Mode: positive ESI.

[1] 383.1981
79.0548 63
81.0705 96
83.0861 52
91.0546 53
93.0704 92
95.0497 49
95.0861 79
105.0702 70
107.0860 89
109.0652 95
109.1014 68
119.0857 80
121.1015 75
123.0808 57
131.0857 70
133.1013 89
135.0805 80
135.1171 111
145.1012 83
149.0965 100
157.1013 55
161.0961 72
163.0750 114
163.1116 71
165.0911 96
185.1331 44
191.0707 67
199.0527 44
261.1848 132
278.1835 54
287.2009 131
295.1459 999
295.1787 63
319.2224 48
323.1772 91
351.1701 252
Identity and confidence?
Formula candidates: C20H32O5P+ 0.14. Low-mass fragments fit 157.1013 C12H13+, 149.0965 C10H13O+, 145.1012 C11H13+, 135.1171 C10H15+, 133.1013 C10H13+, 131.0857 C10H11+, 123.0808 C8H11O+, 121.1015 C9H13+, 119.0857 C9H11+, 109.1014 C8H13+, 109.0652 C7H9O+, 107.0860 C8H11+, 105.0702 C8H9+, 95.0861 C7H11+, 93.0704 C7H9+, 91.0546 C7H7+, 83.0861 C6H11+, 81.0705 C6H9+, 79.0548 C6H7+. Elutes at 11.0 min.

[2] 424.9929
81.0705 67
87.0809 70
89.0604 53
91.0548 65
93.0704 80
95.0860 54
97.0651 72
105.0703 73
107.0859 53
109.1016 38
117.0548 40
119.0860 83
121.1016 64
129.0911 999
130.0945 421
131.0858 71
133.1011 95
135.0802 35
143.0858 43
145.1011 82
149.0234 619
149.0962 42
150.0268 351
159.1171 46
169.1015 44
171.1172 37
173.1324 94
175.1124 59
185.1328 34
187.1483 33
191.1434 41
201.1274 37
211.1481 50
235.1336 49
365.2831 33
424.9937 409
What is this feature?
Low-mass fragments fit 173.1324 C13H17+, 145.1011 C11H13+, 133.1011 C10H13+, 131.0858 C10H11+, 129.0911 C7H13O2+, 121.1016 C9H13+, 119.0860 C9H11+, 107.0859 C8H11+, 105.0703 C8H9+, 97.0651 C6H9O+, 95.0860 C7H11+, 93.0704 C7H9+, 91.0548 C7H7+, 89.0604 C4H9O2+, 87.0809 C5H11O+, 81.0705 C6H9+. Elutes at 11.0 min.

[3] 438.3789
85.1018 28
89.0602 999
107.0706 22
129.0911 21
133.0860 732
151.0965 71 C6H15O4+
177.1121 113
195.1227 45 C8H19O5+
239.1488 784 C10H23O6+
Which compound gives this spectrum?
Ion C23H52NO6+, likely [M+NH4]+ of C23H48O6; structure open. Likely class: Organooxygen compounds. Confidence 0.89. Elutes at 11.0 min.
Structure candidates for C23H48O6 [M+NH4]+, most likely first: 2-[2-[2-[2-(2-tridecoxyethoxy)ethoxy]ethoxy]ethoxy]ethanol, CCCCCCCCCCCCCOCCOCCOCCOCCOCCO, p=0.20 | CCCCCCCCCCCC(C)OCCOCCOCCOCCOCCO (in silico), p=0.11 | none of these, p=0.69

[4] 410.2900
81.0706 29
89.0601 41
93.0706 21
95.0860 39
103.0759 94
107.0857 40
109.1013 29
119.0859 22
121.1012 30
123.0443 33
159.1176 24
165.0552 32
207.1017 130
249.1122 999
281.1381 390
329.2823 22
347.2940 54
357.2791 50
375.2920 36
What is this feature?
Ion formula probably C23H40NO5+. This scan alone may not settle the call. Much of the strong signal is not assigned to this ion. Elutes at 11.0 min.

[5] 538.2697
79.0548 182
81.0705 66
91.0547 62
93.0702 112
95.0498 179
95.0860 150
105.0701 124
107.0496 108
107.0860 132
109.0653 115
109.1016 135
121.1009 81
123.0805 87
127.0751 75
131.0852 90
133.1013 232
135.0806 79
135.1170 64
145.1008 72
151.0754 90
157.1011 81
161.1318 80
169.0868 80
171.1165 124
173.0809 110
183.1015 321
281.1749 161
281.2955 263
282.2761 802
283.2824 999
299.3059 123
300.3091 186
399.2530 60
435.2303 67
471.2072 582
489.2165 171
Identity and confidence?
Low-mass fragments fit 169.0868 C9H13O3+, 157.1011 C12H13+, 135.1170 C10H15+, 135.0806 C9H11O+, 133.1013 C10H13+, 123.0805 C8H11O+, 121.1009 C9H13+, 109.1016 C8H13+, 109.0653 C7H9O+, 107.0860 C8H11+, 107.0496 C7H7O+, 105.0701 C8H9+, 95.0860 C7H11+, 95.0498 C6H7O+, 93.0702 C7H9+, 91.0547 C7H7+, 81.0705 C6H9+, 79.0548 C6H7+. Elutes at 11.1 min.

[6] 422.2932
81.0705 291 C6H9+
83.0862 190 C6H11+
85.1019 66 C6H13+
87.0447 66 C4H7O2+
89.0602 185
91.0546 69 C7H7+
93.0703 90 C7H9+
95.0860 331 C7H11+
97.1017 159 C7H13+
105.0702 89 C8H9+
107.0860 89 C8H11+
109.1015 210 C8H13+
111.1171 80 C8H15+
119.0857 118 C9H11+
121.1014 189 C9H13+
123.1170 119 C9H15+
131.0342 74 C5H7O4+
133.1012 231 C10H13+
135.1170 205 C10H15+
137.1326 115 C10H17+
139.1116 92 C9H15O+
147.1167 181 C11H15+
149.1324 66 C11H17+
151.1120 70 C10H15O+
151.1481 119 C11H19+
153.1271 70 C10H17O+
161.1325 196 C12H17+
163.0965 107 C7H15O4+
165.1274 85 C11H17O+
171.1378 78 C10H19O2+
175.1485 81 C13H19+
217.1952 924 C16H25+
235.2057 999
267.2318 236 C17H31O2+
309.1887 99 C18H29O2S+
373.2409 214 C20H37O4S+ loss of CH7NO
Annotation?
Ion C21H44NO5S+, likely [M+NH4]+ of C21H40O5S; structure open. Confidence 0.85. Elutes at 11.1 min.

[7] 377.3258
83.0861 21
85.1018 130 C6H13+
89.0603 999
95.0863 25
97.1016 36
107.0707 42 C4H11O3+
133.0861 399
147.1170 22
151.0968 73 C6H15O4+
177.1124 43
195.1227 203 C8H19O5+
377.3269 53 C21H45O5+ (precursor)
Best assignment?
[M+H]+ of C21H44O5; a weak lead is 2-[2-[2-(2-tridecoxyethoxy)ethoxy]ethoxy]ethanol, CCCCCCCCCCCCCOCCOCCOCCOCCO or something close to it. Confidence 0.62. Elutes at 11.1 min.
Structure candidates for C21H44O5 [M+H]+, most likely first: 2-[2-[2-(2-tridecoxyethoxy)ethoxy]ethoxy]ethanol, CCCCCCCCCCCCCOCCOCCOCCOCCO, p=0.62 | none of these, p=0.38

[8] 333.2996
83.0863 20
85.1018 157 C6H13+
89.0603 999
107.0706 51 C4H11O3+
133.0860 192
151.0965 345 C6H15O4+
Annotation?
[M+H]+ of C19H40O4; a weak lead is 2-[2-(2-tridecoxyethoxy)ethoxy]ethanol, CCCCCCCCCCCCCOCCOCCOCCO or something close to it. Confidence 0.53. Elutes at 11.1 min.
Structure candidates for C19H40O4 [M+H]+, most likely first: 2-[2-(2-tridecoxyethoxy)ethoxy]ethanol, CCCCCCCCCCCCCOCCOCCOCCO, p=0.53 | 2-[2-[2-(11-methyldodecoxy)ethoxy]ethoxy]ethanol, CC(C)CCCCCCCCCCOCCOCCOCCO, p=0.04 | none of these, p=0.43

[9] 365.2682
81.0706 78 C6H9+
85.1015 46 C6H13+
87.0446 91 C4H7O2+
89.0602 73
91.0549 33
93.0705 41 C7H9+
95.0499 27
95.0862 21
103.0398 27
103.0759 54 C5H11O2+
104.0787 27
105.0703 26
107.0707 43 C4H11O3+
107.0861 25
109.0650 23
109.1015 29
117.0549 999 C5H9O3+
118.0582 288
119.0707 33
121.1017 31
125.0967 26
133.1009 28
135.0808 20
135.1172 28
145.1017 43 C11H13+
147.1172 21
159.0801 29
165.0909 35
173.0962 28
179.0916 111
180.0952 74
193.1224 104 C12H17O2+
249.1848 872 C16H25O2+
291.1951 58
348.2816 32
What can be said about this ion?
Ion C22H37O4+, likely [M+H]+ of C22H36O4; structure open. Confidence 0.83. Elutes at 11.1 min.

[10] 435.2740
76.0294 33
81.0706 99 C6H9+
83.0862 58 C6H11+
93.0702 56 C7H9+
95.0492 48 C6H7O+
95.0861 55 C7H11+
97.1017 192 C7H13+
107.0855 70 C8H11+
109.0653 50 C7H9O+
109.1015 79 C8H13+
121.0428 40
121.1014 70 C9H13+
125.0963 218 C8H13O+
131.0857 43 C10H11+
133.1015 44 C10H13+
137.8262 48
149.0233 999 C8H5O3+
151.1127 46 C10H15O+
157.1218 242 C9H17O2+
158.0356 42
159.1165 59 C12H15+
173.1325 49 C13H17+
187.1119 55 C13H15O+
397.2736 90
Best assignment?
Ion C25H39O6+, likely [M+H]+ of C25H38O6; structure open. Confidence 0.76. Elutes at 11.1 min.

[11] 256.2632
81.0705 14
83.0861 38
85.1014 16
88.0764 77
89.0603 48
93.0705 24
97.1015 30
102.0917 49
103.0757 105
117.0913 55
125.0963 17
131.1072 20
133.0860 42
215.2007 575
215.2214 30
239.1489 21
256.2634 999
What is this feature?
Ion formula probably C16H34NO+. Elutes at 11.2 min.

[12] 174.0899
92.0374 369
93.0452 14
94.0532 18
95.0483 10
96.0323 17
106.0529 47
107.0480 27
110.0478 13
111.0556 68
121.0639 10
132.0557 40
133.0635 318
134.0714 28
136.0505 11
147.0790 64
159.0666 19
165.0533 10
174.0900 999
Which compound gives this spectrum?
Neutral losses: HCN to 147.0790. Low-mass fragments fit 134.0714 C7H8N3+, 132.0557 C7H6N3+. Elutes at 11.2 min.

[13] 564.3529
81.0705 52 C6H9+
93.0704 35
97.0654 165 C6H9O+
107.0856 31
121.1012 37
133.0858 29
133.1015 50 C10H13+
135.1168 23
137.0970 25
139.0762 27
141.0916 22
145.1017 30
149.0961 53 C10H13O+
159.0804 39
163.1115 42 C11H15O+
177.0911 204 C11H13O2+
179.1064 24
181.1224 765 C11H17O2+
191.1067 122 C12H15O2+
201.0915 41 C13H13O2+
205.1587 26
219.1012 136
219.1766 38
223.1335 76 C13H19O3+
225.1488 52 C13H21O3+
251.1272 136
279.1954 999 C17H27O3+
281.2482 44 C18H33O2+
351.1464 25
389.1953 44
Identity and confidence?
Ion C31H50NO8+, likely [M+NH4]+ of C31H46O8; structure open. Confidence 0.71. Elutes at 11.2 min.

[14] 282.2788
81.0705 238 C6H9+
83.0499 64 C5H7O+
83.0861 426 C6H11+
85.1018 101 C6H13+
87.0560 59
93.0703 166 C7H9+
95.0858 289 C7H11+
97.0653 184 C6H9O+
97.1017 416 C7H13+
100.0762 140 C5H10NO+
107.0861 211 C8H11+
109.1016 180 C8H13+
111.0808 139 C7H11O+
111.1171 226 C8H15+
114.0918 217 C6H12NO+
121.1014 203 C9H13+
123.1172 111 C9H15+
125.0963 127 C8H13O+
128.1069 79 C7H14NO+
135.1169 275 C10H15+
149.1328 283 C11H17+
163.1486 165
177.1624 91
204.0481 61
243.9468 56
247.2419 419 C18H31+ loss of H2O + NH3
265.2527 288 C18H33O+ loss of NH3
282.2791 999 C18H36NO+ (precursor)
Which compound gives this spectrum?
A weak lead: FA 18:1 amide, C18H35NO, [M+H]+. Confidence 0.52. Elutes at 11.2 min.

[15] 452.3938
81.0706 49 C6H9+
83.0862 45 C6H11+
85.1019 39
89.0602 999
91.0547 25
95.0861 31
97.1017 94 C7H13+
105.0071 21
107.0862 21
109.0652 23
125.0962 49 C8H13O+
133.0860 732
149.0232 197
151.0967 58 C6H15O4+
157.1223 165 C9H17O2+
177.1125 108
194.9950 22
195.1223 35
239.1490 640 C10H23O6+
275.1769 41
278.2429 22
What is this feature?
Likely CCCCCCCCCCCCCCOCCOCCOCCOCCOCCO or a close isomer (C24H50O6, [M+NH4]+). Likely class: Organooxygen compounds. Confidence 0.72. Elutes at 11.2 min.
Structure candidates for C24H50O6 [M+NH4]+, most likely first: CCCCCCCCCCCCCCOCCOCCOCCOCCOCCO, p=0.72 | none of these, p=0.28

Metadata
Source given for the study: environmental samples
Instrument: Q Exactive
Preparation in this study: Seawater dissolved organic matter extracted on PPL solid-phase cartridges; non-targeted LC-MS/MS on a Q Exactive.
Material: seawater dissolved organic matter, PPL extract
Extract: PPL solid-phase extraction
Setting: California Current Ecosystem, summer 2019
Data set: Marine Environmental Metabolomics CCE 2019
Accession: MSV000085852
